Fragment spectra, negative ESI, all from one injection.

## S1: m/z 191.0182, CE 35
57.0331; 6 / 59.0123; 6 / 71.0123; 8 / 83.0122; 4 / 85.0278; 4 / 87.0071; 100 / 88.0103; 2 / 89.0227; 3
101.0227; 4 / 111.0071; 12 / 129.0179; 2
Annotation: Ion C6H7O7-, likely [M-H]- of C6H8O7; structure open. Much of the strong signal is not assigned to this ion. RT = 8.6 min

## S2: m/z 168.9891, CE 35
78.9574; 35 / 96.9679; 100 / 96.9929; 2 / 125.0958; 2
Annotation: [M-H]- of C3H7O6P, probably Dihydroxyacetone phosphate, O=C(CO)COP(=O)(O)O. Much of the strong signal is not assigned to this ion. RT = 8.7 min

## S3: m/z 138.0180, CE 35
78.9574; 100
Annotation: Likely inorganic or metal-containing ion. A better scan would help confirm this. RT = 8.7 min

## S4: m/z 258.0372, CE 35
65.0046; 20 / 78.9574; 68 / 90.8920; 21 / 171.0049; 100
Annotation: Ion C6H13NO8P-, likely [M-H]- of C6H14NO8P; structure open. RT = 8.7 min

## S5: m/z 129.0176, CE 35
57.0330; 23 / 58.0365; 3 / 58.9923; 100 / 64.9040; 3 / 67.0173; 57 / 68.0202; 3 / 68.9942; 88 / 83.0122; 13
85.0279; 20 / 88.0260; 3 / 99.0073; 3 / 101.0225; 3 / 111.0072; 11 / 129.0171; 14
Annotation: Mass differences fit H2O to 111.0072, CO2 to 85.0279, CH2O2 to 83.0122. RT = 8.8 min

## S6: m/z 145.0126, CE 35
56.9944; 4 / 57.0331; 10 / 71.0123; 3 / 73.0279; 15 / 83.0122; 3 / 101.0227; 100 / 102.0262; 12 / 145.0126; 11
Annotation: The ion is C5H5O5-. RT = 8.8 min

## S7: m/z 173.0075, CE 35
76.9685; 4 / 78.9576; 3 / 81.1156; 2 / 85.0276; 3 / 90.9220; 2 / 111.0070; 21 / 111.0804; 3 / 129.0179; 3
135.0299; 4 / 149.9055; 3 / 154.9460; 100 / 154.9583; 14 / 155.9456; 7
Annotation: The ion is C6H5O6-. A better scan would help confirm this. Much of the strong signal is not assigned to this ion. The spectrum may be mixed. RT = 8.8 min

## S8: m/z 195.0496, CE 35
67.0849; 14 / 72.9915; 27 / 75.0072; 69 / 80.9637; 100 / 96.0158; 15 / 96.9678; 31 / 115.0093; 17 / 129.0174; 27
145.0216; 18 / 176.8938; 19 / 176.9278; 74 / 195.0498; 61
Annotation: The ion is C6H11O7-. A better scan would help confirm this. Much of the strong signal is not assigned to this ion. The spectrum may be mixed. RT = 8.8 min

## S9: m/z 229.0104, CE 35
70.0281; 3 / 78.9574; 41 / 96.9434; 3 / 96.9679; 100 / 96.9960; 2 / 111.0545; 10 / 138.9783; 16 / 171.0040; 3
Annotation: Tentative composition C5H10O8P-. Another ion of the same compound would help confirm this. Much of the strong signal is not assigned to this ion. RT = 8.9 min

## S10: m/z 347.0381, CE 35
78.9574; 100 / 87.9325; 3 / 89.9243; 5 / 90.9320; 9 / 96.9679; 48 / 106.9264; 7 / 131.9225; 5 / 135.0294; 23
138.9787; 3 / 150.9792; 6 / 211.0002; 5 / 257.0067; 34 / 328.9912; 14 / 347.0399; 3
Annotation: Tentative composition C10H12N4O8P-. A better scan would help confirm this. Much of the strong signal is not assigned to this ion. The spectrum may be mixed. RT = 8.9 min

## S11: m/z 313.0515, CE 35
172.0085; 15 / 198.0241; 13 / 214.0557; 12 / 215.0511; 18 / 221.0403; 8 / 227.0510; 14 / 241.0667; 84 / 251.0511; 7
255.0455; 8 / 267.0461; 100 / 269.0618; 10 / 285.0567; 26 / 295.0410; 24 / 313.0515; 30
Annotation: Tentative formulas, best first: C8H13N2O11- 0.90. Under C8H13N2O11-: fragments: 295.0410 C8H11N2O10-, 285.0567 C7H13N2O10-, 269.0618 C7H13N2O9-, 267.0461 C7H11N2O9-, 255.0455 C6H11N2O9-, 251.0511 C7H11N2O8-, 241.0667 C6H13N2O8-, 227.0510 C5H11N2O8-, 221.0403 C6H9N2O7-, 215.0511 C4H11N2O8-, 214.0557 C5H12NO8-, 198.0241 C4H8NO8-, 172.0085 C2H6NO8-. Mass differences fit H2O to 295.0410, CO to 285.0567, CH2O2 to 267.0461, C3H2O3 to 227.0510. RT = 8.9 min

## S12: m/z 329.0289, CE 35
99.9700; 6 / 185.9705; 30 C4HN3O4P- (loss of C6H9NO3) / 187.9863; 8 C4H3N3O4P- (loss of C6H7NO3) / 214.0020; 100 C6H5N3O4P- (loss of C4H5NO3) / 231.0282; 6 C6H8N4O4P- (loss of C4H2O3) / 237.0180; 14 / 255.0288; 17 C8H8N4O4P- (loss of C2H2O3) / 257.0443; 18 C8H10N4O4P- (loss of C2O3)
267.0285; 13 C9H8N4O4P- (loss of CH2O3) / 283.0237; 44 C9H8N4O5P- (loss of CH2O2) / 285.0396; 7 C9H10N4O5P- (loss of CO2) / 301.0340; 95 C9H10N4O6P- (loss of CO) / 311.0185; 26 C10H8N4O6P- (loss of H2O) / 329.0290; 11 precursor
Annotation: Tentative composition C10H10N4O7P-. Another ion of the same compound would help confirm this. RT = 8.9 min

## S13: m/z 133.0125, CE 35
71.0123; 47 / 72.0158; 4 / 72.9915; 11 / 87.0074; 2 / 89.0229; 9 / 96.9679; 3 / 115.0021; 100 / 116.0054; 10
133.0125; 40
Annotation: Mass differences fit H2O to 115.0021, C2H4O2 to 72.9915. RT = 9.0 min

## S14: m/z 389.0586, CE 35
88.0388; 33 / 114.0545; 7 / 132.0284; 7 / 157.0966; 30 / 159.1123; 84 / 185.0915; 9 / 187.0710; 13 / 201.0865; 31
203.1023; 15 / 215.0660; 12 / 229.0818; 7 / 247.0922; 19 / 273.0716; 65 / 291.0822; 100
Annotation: Tentative composition C10H18N2O12P-. RT = 9.0 min

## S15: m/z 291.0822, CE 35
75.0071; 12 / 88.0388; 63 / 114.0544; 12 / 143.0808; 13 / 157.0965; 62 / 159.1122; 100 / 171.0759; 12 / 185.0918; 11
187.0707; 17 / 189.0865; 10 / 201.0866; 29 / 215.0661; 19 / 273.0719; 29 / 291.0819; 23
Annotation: The ion is C10H15N2O8-. RT = 9.0 min

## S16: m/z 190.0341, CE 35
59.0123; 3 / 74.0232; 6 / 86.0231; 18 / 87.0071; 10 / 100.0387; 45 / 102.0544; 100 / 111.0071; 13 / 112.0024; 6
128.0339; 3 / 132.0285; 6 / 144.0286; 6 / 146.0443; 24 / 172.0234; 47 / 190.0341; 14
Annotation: Tentative composition C6H8NO6-. The call may need more than this one scan. RT = 9.0 min

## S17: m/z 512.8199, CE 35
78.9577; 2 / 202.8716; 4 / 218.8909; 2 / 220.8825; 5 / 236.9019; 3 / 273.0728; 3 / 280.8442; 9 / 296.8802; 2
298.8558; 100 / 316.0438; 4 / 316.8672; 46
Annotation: Likely inorganic or metal-containing ion. RT = 9.1 min

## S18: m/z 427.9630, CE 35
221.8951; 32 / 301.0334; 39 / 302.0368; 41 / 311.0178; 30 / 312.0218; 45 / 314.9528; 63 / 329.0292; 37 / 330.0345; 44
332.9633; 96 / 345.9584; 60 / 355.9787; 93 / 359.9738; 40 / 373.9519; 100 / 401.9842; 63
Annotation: Likely inorganic or metal-containing ion. RT = 9.2 min

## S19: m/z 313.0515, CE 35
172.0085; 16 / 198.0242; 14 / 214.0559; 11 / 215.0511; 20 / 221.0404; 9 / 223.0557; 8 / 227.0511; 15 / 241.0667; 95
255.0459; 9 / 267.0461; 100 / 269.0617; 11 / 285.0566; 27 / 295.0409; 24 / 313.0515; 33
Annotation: Mass differences fit H2O to 295.0409, CO to 285.0566, CH2O2 to 267.0461, C3H2O3 to 227.0511. RT = 9.3 min

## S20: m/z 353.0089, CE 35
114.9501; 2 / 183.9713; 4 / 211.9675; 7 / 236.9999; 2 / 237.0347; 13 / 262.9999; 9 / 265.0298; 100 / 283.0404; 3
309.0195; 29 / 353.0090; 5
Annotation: Tentative formulas, best first: C9H9N2O13- 0.36; C13H11N2O6P2- 0.14. Mass differences fit CO2 to 309.0195. RT = 9.3 min

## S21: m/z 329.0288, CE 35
99.9700; 6 / 185.9706; 30 / 187.9862; 9 / 214.0021; 100 / 216.0176; 6 / 228.9892; 6 / 237.0182; 11 / 255.0286; 18
257.0446; 17 C14H9O5- (loss of C2O3) / 267.0289; 15 / 283.0236; 47 / 301.0341; 93 C15H9O7- (loss of CO) / 311.0185; 25 / 329.0291; 10 precursor
Annotation: Tentative composition C16H9O8-. The call may need more than this one scan. RT = 9.4 min

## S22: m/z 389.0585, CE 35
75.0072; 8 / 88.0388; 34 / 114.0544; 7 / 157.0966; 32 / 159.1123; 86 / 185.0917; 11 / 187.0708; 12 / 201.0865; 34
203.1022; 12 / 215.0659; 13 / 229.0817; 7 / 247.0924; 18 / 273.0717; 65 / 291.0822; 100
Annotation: Tentative composition C10H18N2O12P-. RT = 9.4 min

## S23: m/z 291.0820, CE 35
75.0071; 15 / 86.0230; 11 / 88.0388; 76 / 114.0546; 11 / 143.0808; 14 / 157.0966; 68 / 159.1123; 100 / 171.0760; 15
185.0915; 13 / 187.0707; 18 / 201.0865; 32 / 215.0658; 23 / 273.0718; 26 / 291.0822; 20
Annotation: The ion is C10H15N2O8-. RT = 9.4 min

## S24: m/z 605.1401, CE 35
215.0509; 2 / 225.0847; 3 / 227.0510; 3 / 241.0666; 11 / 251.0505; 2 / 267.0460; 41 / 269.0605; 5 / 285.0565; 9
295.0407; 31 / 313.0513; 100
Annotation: Tentative formulas, best first: C28H30O13P- 0.67. The first would be C28H31O13P as [M-H]-. RT = 9.5 min

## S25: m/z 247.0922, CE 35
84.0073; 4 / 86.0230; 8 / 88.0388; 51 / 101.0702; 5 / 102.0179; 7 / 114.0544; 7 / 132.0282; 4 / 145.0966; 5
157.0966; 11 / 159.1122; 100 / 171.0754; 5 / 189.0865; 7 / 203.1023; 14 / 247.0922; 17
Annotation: The ion is C9H15N2O6-. Much of the strong signal is not assigned to this ion. RT = 9.5 min

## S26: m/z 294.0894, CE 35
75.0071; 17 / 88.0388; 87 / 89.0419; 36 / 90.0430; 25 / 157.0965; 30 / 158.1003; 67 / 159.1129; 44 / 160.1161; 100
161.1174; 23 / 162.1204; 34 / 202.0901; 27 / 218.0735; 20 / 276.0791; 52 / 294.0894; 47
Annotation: Mass differences fit H2O to 276.0791. RT = 9.5 min

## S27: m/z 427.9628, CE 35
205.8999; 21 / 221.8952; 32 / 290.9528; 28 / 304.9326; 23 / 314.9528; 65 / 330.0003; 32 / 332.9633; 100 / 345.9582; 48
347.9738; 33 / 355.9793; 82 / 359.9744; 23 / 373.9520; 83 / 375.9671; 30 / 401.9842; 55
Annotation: Likely inorganic or metal-containing ion. RT = 9.6 min

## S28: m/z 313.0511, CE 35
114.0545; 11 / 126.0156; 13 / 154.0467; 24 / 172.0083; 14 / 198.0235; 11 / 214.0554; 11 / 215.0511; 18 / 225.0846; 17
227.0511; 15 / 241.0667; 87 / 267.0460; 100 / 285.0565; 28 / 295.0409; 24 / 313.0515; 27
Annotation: Mass differences fit H2O to 295.0409, CO to 285.0565, CH2O2 to 267.0460, C3H2O3 to 227.0511. RT = 9.7 min

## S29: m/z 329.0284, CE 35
118.9646; 6 / 185.9705; 30 / 187.9859; 8 / 214.0021; 100 / 237.0179; 14 / 243.0292; 7 C13H7O5- (loss of C3H2O3) / 255.0287; 18 / 257.0442; 18 C14H9O5- (loss of C2O3)
267.0287; 14 / 283.0235; 45 / 285.0391; 7 C15H9O6- (loss of CO2) / 301.0341; 98 C15H9O7- (loss of CO) / 311.0186; 27 / 329.0298; 9 precursor
Annotation: Tentative composition C16H9O8-. The call may need more than this one scan. RT = 9.7 min

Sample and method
Source: Mus musculus
Mass spectrometer: Thermo Q Exactive Orbitrap
Preparation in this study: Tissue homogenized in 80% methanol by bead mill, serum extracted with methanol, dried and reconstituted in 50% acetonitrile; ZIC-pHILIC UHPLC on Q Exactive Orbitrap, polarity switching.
Genotype: wild type dam
Treatment: 13C-glucose infusion of dam for 3 hours
Material: maternal serum
Health: normal pregnancy (euglycemic)
Time: embryonic day 10
Dataset: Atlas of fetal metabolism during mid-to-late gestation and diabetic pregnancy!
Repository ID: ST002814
